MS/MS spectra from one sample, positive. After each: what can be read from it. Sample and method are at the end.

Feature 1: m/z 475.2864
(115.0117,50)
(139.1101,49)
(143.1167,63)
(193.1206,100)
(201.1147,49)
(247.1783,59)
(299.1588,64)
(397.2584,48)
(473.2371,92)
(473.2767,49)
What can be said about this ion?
Tentative composition C22H44NaO9+. Another ion of the same compound would help confirm this. Much of the strong signal is not assigned to this ion. tR 4.8 min.

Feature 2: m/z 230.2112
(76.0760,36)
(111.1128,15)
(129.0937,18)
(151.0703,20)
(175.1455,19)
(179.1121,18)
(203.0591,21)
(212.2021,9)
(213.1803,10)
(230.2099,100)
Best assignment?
Composition C13H28NO2+; not identified further. tR 4.8 min.

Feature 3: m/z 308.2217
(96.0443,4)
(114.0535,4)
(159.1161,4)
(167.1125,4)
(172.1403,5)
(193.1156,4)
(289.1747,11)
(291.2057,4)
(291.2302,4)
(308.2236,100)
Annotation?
Tentative composition C18H30NO3+. tR 4.7 min.

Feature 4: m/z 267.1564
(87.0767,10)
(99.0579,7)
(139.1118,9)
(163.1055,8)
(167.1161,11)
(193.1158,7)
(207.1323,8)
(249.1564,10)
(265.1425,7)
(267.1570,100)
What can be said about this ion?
Tentative composition C13H24NaO4+. This scan alone may not settle the call. tR 4.8 min.

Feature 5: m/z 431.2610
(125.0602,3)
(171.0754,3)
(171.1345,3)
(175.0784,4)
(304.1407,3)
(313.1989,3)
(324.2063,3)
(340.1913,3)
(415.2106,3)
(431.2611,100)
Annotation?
Composition C20H40NaO8+; not identified further. Another ion of the same compound would help confirm this. tR 4.9 min.

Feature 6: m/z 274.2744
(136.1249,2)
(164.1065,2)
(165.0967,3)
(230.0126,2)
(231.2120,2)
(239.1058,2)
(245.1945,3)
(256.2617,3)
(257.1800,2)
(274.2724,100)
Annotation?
Tentative composition C16H36NO2+. This scan alone may not settle the call. tR 4.7 min.

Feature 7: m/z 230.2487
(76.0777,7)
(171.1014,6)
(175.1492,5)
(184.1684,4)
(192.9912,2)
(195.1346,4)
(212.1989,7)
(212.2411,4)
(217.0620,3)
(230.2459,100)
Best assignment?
Tentative composition C14H32NO+. This scan alone may not settle the call. tR 4.7 min.

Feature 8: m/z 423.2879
(167.0708,1)
(240.2327,100) (C15H30NO+)
(241.2355,17)
(242.2368,1)
(403.2854,2)
(404.2786,1)
(421.2184,3)
(421.2478,2)
(421.2931,3)
(423.2893,55) (C20H43N2O5S+ precursor)
Best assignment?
[M+H]+ of C20H42N2O5S; probably CCCCCCCCCCCC(=O)NCCC[N+](C)(C)CC(O)CS(=O)(=O)[O-] or a near isomer. Class: Fatty Acyls. tR 4.6 min.
Possible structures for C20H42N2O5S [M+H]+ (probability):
CCCCCCCCCCCC(=O)NCCC[N+](C)(C)CC(O)CS(=O)(=O)[O-], p=0.81
none of these, p=0.19

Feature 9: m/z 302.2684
(95.0851,5) (C7H11+)
(105.0694,3)
(137.0594,7)
(183.1743,6) (C12H23O+)
(236.2427,7)
(264.2360,4)
(266.2468,100) (C17H32NO+)
(267.2504,7)
(284.2560,25) (C17H34NO2+)
(302.2705,19) (C17H36NO3+ precursor)
Annotation?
Tentative composition C17H36NO3+. This scan alone may not settle the call. tR 4.6 min.

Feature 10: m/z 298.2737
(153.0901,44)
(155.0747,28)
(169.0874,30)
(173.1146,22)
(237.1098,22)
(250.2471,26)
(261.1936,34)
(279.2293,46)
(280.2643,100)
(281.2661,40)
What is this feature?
Composition C18H36NO2+; not identified further. Much of the strong signal is not assigned to this ion. tR 4.9 min.

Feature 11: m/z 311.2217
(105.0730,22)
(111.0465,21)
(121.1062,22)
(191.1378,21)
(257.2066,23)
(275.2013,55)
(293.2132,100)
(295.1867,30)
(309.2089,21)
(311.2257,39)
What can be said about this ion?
Likely formula C18H30O4 ([M+H]+, ion C18H31O4+). Much of the strong signal is not assigned to this ion. tR 4.9 min.

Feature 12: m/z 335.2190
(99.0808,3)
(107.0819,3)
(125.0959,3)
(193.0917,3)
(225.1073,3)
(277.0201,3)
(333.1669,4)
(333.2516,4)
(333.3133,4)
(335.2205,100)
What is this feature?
Tentative composition C18H32NaO4+. This scan alone may not settle the call. tR 4.7 min.

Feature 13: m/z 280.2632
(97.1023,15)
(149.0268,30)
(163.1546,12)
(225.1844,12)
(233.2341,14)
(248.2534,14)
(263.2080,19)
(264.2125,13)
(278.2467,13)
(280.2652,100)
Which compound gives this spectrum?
Tentative composition C18H34NO+. tR 4.9 min.

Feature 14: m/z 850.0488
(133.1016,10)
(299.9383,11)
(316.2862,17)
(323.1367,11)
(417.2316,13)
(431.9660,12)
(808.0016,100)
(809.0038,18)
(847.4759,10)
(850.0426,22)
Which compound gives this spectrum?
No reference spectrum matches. Formula: undetermined. Precursor loses C3H6 to 808.0016. Small ions: 133.1016 C10H13+. tR 4.9 min.

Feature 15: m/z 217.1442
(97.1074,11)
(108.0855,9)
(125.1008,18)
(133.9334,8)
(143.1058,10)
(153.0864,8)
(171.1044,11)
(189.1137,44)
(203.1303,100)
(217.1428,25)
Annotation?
Composition C11H21O4+; not identified further. This scan alone may not settle the call. Much of the strong signal is not assigned to this ion. tR 4.9 min.

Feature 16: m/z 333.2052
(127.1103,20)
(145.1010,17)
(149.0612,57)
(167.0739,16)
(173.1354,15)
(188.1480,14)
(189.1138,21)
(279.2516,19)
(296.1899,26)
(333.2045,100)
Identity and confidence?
Tentative composition C20H29O4+. Much of the strong signal is not assigned to this ion. tR 4.7 min.

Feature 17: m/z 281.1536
(107.0491,13) (C7H7O+)
(133.0643,19) (C9H9O+)
(147.0791,8) (C10H11O+)
(171.1140,8)
(187.1107,8) (C13H15O+)
(199.0736,13) (C13H11O2+)
(211.0747,38) (C14H11O2+)
(225.0917,10) (C15H13O2+)
(239.1092,10)
(281.1530,100) (C19H21O2+ precursor)
What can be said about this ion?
Likely formula C19H20O2 ([M+H]+, ion C19H21O2+). tR 4.6 min.
Possible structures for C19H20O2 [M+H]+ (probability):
Oc1ccc2cc1Oc1ccc(cc1)CCCC=CCC2, p=0.30
none of these, p=0.70

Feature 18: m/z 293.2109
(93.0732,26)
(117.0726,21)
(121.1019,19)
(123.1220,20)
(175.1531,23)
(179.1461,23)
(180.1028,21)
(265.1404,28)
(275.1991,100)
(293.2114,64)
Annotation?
Likely formula C18H28O3 ([M+H]+, ion C18H29O3+). tR 4.9 min.

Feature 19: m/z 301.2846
(183.1768,3)
(184.1758,1)
(198.1864,1)
(220.9264,1)
(240.2330,100) (C15H30NO+)
(241.2351,19)
(242.2342,1)
(243.2578,1)
(301.2847,78) (C17H37N2O2+ precursor)
What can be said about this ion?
[M+H]+ of C17H36N2O2; probably lauramidopropyl dimethylamine oxide, CCCCCCCCCCCC(=O)NCCC[N+](C)(C)[O-] or a near isomer. tR 4.8 min.
Possible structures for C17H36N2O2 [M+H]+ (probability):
lauramidopropyl dimethylamine oxide, CCCCCCCCCCCC(=O)NCCC[N+](C)(C)[O-], p=0.76
none of these, p=0.24

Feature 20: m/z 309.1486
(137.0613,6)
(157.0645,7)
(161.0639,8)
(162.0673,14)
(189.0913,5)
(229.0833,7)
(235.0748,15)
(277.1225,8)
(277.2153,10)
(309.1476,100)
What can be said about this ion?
Tentative composition C20H21O3+. tR 4.8 min.

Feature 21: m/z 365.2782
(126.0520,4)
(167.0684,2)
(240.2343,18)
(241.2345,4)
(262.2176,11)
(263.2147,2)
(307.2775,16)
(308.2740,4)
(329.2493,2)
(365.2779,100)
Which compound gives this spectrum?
Composition C19H38N2NaO3+; not identified further. This scan alone may not settle the call. tR 4.6 min.

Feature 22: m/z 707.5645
(126.0559,22) (C6H8NO2+)
(219.1502,26) (C13H19N2O+)
(240.2338,35) (C15H30NO+)
(262.0372,22)
(293.2083,25)
(295.1826,26)
(343.3020,39)
(365.2797,100)
(376.2329,24)
(707.5741,34)
Which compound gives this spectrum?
Composition C38H76N4NaO6+; not identified further. This scan alone may not settle the call. tR 4.6 min.

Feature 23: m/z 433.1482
(127.0803,5)
(209.1597,5)
(341.0232,8)
(345.0542,5)
(355.0447,6)
(403.1027,58) (C20H19O9+)
(404.1100,21)
(418.1271,7)
(431.2455,10)
(433.1485,100) (C22H25O9+ precursor)
Which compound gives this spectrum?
Likely formula C22H24O9 ([M+H]+, ion C22H25O9+). This scan alone may not settle the call. tR 4.9 min.

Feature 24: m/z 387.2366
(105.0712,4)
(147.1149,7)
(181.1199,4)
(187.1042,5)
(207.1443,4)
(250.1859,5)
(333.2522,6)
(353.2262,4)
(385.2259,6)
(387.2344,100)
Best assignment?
Tentative composition C18H36NaO7+. Another ion of the same compound would help confirm this. tR 4.9 min.

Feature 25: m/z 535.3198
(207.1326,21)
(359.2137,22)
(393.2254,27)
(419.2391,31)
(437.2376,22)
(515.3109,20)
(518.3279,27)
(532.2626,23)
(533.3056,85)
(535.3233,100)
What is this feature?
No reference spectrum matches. Formula: undetermined. Precursor loses HF to 515.3109. tR 4.6 min.

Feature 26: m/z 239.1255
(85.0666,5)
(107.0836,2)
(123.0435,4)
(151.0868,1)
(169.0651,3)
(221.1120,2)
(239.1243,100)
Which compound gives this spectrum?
Tentative composition C11H20NaO4+. This scan alone may not settle the call. tR 4.9 min.

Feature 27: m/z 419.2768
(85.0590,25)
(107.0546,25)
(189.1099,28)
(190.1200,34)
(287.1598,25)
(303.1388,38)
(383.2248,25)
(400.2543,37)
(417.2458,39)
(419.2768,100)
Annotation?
Tentative composition C25H39O5+. This scan alone may not settle the call. Much of the strong signal is not assigned to this ion. tR 4.8 min.

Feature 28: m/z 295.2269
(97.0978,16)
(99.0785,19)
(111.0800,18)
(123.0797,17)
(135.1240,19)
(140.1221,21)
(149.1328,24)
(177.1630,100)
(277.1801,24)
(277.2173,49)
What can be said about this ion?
Composition C18H31O3+; not identified further. tR 4.7 min.

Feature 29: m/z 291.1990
(93.0690,6) (C7H9+)
(95.0902,5)
(127.0773,6)
(189.1244,6)
(221.0890,6)
(223.1215,6)
(242.2496,9)
(265.1088,6)
(273.1891,100) (C15H29O2S+)
(274.1917,15)
Best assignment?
Likely formula C15H30O3S ([M+H]+, ion C15H31O3S+). This scan alone may not settle the call. tR 4.8 min.

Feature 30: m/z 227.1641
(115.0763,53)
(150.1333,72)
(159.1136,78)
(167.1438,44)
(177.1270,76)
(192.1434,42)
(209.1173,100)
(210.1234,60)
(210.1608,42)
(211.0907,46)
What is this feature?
Tentative composition C13H23O3+. tR 4.9 min.

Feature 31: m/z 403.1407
(241.1561,6)
(327.0949,6)
(328.0653,7)
(330.0786,6)
(346.1070,6)
(355.0840,6)
(373.0894,49) (C19H17O8+)
(374.1014,9)
(401.2278,9)
(403.1379,100) (C21H23O8+ precursor)
Best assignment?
Tentative composition C21H23O8+. Class: Flavonoids. tR 4.7 min.

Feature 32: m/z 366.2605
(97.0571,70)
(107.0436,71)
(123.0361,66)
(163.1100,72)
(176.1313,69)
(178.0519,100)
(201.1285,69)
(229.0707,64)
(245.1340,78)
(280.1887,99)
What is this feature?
Tentative composition C21H36NO4+. This scan alone may not settle the call. Much of the strong signal is not assigned to this ion. tR 4.6 min.

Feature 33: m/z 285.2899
(183.1731,1)
(240.2314,52) (C15H30NO+)
(241.2354,7)
(285.2892,100) (C17H37N2O+ precursor)
Best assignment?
[M+H]+ of C17H36N2O; probably N-[3-(Dimethylamino)propyl]dodecanamide, CCCCCCCCCCCC(=O)NCCCN(C)C or a near isomer. tR 4.7 min.
Possible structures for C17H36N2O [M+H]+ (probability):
N-[3-(Dimethylamino)propyl]dodecanamide, CCCCCCCCCCCC(=O)NCCCN(C)C, p=0.90
none of these, p=0.10

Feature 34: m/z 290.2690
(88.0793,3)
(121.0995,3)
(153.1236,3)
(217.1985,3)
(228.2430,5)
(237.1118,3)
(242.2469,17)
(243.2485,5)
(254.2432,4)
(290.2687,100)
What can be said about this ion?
Composition C16H36NO3+; not identified further. This scan alone may not settle the call. tR 4.8 min.

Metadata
Organism: Homo sapiens
Instrument: maXis
Preparation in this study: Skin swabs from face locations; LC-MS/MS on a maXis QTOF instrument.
Sample metadata: material: facial skin swab; treatment: Colgate facial cleanser; time: day 1, 0 hours after first use
Project: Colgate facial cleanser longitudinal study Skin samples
